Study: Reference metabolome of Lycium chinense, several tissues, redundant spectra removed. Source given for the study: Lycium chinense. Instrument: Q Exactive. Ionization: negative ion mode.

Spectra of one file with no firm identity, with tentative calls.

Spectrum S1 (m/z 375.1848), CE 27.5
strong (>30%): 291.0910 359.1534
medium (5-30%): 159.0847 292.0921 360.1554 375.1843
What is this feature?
Candidate ion formulas, none certain: C20H28N2O3P-, score 0.45; C21H28ClN2O2-, score 0.14. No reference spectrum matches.

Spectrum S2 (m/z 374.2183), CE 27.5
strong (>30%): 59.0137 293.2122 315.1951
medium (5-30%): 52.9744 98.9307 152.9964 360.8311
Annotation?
Best ion formula, uncertain: C18H32NO7-.

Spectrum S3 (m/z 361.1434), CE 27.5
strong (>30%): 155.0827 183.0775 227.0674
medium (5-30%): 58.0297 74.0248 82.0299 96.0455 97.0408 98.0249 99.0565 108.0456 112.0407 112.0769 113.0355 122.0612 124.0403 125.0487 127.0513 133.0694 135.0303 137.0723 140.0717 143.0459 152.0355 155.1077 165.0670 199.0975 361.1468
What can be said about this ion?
C15H25N2O6S-; most likely C15H26N2O6S as [M-H]-. No structure assigned. Estimated probability 0.77.
Annotated peaks: 361.1468 C15H25N2O6S- precursor; 227.0674 C9H11N2O5-; 199.0975 C10H15O4-; 183.0775 C8H11N2O3-; 165.0670 C8H9N2O2-; 155.1077 C9H15O2-; 155.0827 C7H11N2O2-; 152.0355 C7H6NO3-; 143.0459 C5H7N2O3-; 140.0717 C7H10NO2-; 137.0723 C7H9N2O-; 135.0303 C4H7O5-; 133.0694 C6H13OS-; 127.0513 C5H7N2O2-; 124.0403 C6H6NO2-; 122.0612 C7H8NO-; 113.0355 C4H5N2O2-; 112.0769 C6H10NO-; 112.0407 C5H6NO2-; 108.0456 C6H6NO-; 99.0565 C4H7N2O-; 98.0249 C4H4NO2-; 97.0408 C4H5N2O-; 96.0455 C5H6NO-; 82.0299 C4H4NO-; 74.0248 C2H4NO2-; 58.0297 C2H4NO-
